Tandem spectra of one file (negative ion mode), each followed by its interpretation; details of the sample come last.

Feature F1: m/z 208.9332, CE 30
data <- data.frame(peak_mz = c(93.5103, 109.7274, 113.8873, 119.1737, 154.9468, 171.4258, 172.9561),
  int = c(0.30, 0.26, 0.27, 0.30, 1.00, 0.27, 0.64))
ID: Ion formula C7H4Cl3O-; adduct and structure open. This scan alone may not settle the call. tR 1 s.

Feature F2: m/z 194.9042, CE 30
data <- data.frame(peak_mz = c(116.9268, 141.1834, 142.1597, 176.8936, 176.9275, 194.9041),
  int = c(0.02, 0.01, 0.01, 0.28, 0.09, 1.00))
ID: Likely inorganic or metal-containing ion. tR 2 s.

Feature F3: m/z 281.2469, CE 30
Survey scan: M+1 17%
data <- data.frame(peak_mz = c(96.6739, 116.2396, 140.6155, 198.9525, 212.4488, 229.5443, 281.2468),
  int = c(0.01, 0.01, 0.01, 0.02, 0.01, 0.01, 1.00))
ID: Ion formula probably C18H33O2-. This scan alone may not settle the call. tR 2 s.

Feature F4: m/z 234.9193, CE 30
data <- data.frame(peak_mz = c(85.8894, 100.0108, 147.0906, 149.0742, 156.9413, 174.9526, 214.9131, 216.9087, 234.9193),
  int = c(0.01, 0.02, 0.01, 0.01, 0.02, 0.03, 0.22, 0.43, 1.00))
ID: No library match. No confident formula. Precursor loses H2O to 216.9087, HF to 214.9131. tR 4 s.

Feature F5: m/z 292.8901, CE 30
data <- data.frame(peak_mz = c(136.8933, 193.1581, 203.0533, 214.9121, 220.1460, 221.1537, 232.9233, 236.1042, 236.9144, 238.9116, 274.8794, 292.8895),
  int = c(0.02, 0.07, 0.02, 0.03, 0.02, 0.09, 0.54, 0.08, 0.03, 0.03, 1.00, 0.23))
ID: Likely inorganic or metal-containing ion. tR 6 s.

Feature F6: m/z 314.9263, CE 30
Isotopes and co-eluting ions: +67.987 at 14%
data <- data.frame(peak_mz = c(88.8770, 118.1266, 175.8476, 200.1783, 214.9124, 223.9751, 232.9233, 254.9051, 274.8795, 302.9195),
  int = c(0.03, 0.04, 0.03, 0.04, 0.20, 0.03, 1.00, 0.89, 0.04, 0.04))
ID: Likely inorganic or metal-containing ion. tR 7 s.

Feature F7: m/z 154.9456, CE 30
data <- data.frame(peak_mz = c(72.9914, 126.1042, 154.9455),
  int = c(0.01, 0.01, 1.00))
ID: Ion formula probably C7HCl2-. Possibly formed in the source. tR 9 s.

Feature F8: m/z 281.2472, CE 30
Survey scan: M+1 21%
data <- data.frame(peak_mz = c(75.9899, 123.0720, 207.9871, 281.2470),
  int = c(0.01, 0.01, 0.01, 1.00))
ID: Ion formula probably C18H33O2-. tR 11 s.

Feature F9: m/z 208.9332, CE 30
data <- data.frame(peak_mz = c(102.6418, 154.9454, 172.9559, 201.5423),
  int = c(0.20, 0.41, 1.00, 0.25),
  ann = c(NA, NA, "C7H3Cl2O- (loss of HCl)", NA))
ID: Likely formula C7H5Cl3O ([M-H]-, ion C7H4Cl3O-). This scan alone may not settle the call. tR 11 s.

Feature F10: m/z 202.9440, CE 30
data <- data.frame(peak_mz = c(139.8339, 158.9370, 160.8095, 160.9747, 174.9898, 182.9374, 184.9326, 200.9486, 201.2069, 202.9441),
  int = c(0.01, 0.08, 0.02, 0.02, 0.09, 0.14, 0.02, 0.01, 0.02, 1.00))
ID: Likely inorganic or metal-containing ion. tR 12 s.

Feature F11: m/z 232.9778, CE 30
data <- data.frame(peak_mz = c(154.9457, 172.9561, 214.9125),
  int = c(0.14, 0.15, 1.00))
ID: Likely inorganic or metal-containing ion. The spectrum may be mixed. tR 13 s.

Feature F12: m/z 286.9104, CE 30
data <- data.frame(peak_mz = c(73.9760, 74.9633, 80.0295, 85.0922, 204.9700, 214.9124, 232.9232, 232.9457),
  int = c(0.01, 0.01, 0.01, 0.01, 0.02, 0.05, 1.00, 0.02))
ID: Likely metal adduct ion. tR 14 s.

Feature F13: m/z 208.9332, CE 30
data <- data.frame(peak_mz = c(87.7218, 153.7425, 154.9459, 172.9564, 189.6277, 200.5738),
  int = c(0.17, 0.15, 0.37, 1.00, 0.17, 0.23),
  ann = c(NA, NA, NA, "C7H3Cl2O- (loss of HCl)", NA, NA))
ID: Likely formula C7H5Cl3O ([M-H]-, ion C7H4Cl3O-). This scan alone may not settle the call. tR 14 s.

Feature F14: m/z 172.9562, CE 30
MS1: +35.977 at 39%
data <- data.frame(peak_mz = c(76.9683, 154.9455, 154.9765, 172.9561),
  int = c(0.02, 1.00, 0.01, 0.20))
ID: Ion formula probably C7H3Cl2O-. Possibly formed in the source. tR 17 s.

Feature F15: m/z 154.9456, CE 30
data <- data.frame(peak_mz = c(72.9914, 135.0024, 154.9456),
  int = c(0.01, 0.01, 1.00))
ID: Ion formula probably C7HCl2-. Possibly formed in the source. tR 18 s.

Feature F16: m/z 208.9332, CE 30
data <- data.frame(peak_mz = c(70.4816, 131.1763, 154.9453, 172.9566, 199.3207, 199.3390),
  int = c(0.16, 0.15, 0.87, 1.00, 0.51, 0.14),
  ann = c(NA, NA, NA, "C7H3Cl2O- (loss of HCl)", NA, NA))
ID: Likely formula C7H5Cl3O ([M-H]-, ion C7H4Cl3O-). tR 19 s.

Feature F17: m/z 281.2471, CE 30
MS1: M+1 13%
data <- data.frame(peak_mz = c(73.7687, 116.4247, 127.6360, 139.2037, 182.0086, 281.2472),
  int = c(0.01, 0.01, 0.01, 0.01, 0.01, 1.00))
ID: Ion formula probably C18H33O2-. This scan alone may not settle the call. tR 19 s.

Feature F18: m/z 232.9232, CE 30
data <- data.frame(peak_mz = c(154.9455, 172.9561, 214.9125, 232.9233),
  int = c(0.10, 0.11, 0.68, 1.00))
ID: Likely inorganic or metal-containing ion. tR 19 s.

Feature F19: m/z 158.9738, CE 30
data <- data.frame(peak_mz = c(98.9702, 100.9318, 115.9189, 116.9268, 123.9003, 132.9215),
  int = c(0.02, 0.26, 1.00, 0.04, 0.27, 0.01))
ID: Likely inorganic or metal-containing ion. tR 21 s.

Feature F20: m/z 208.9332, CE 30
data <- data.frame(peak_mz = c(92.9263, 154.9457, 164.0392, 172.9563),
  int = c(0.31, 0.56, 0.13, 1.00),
  ann = c(NA, NA, NA, "C7H3Cl2O- (loss of HCl)"))
ID: Likely formula C7H5Cl3O ([M-H]-, ion C7H4Cl3O-). This scan alone may not settle the call. tR 21 s.

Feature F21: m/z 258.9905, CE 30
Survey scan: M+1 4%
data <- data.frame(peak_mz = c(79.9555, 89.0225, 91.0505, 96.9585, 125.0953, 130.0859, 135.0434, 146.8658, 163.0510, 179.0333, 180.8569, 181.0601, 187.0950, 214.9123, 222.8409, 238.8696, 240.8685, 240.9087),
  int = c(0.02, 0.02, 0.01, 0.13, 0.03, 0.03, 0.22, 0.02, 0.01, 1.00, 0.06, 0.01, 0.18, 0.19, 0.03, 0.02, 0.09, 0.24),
  ann = c(NA, NA, NA, NA, NA, NA, NA, NA, NA, "C9H7O4- (loss of SO3)", NA, NA, NA, NA, NA, NA, NA, NA))
ID: Likely formula C9H8O7S ([M-H]-, ion C9H7O7S-). This scan alone may not settle the call. tR 21 s.

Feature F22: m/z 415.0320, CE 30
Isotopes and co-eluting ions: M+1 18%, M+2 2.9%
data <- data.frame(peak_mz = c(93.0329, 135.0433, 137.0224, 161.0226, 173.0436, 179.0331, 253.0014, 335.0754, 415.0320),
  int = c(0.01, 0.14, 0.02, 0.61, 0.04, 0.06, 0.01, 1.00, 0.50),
  ann = c(NA, NA, NA, "C9H5O3-", NA, "C9H7O4-", NA, "C16H15O8- (loss of SO3)", "C16H15O11S- precursor"))
ID: Ion formula probably C16H15O11S-. This ion alone may not settle the call. tR 22 s.

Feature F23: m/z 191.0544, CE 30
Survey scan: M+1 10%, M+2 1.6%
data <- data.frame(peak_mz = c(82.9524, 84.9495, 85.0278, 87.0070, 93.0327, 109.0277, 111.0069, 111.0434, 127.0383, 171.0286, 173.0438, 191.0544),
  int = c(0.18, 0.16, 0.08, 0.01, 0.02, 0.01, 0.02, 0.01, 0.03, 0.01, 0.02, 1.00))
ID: Ion formula probably C7H11O6-. tR 22 s.

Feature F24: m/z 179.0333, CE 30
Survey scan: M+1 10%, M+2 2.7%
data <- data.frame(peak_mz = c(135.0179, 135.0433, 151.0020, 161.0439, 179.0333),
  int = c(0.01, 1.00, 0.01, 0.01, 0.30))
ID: Ion formula probably C9H7O4-. This scan alone may not settle the call. tR 22 s.

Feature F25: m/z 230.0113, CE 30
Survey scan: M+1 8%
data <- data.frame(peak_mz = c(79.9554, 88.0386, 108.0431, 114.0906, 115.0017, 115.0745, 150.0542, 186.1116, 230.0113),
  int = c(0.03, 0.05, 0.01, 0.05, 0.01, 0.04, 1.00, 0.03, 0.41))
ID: Ion formula C8H8NO5S-; adduct and structure open. This scan alone may not settle the call. Much of the strong signal is not assigned to this ion. tR 23 s.

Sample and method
Instrument: Thermo Q Exactive Plus Orbitrap
Run type: pooled QC
Method: CSH, negative mode
Run details: material: Jejunum
Project: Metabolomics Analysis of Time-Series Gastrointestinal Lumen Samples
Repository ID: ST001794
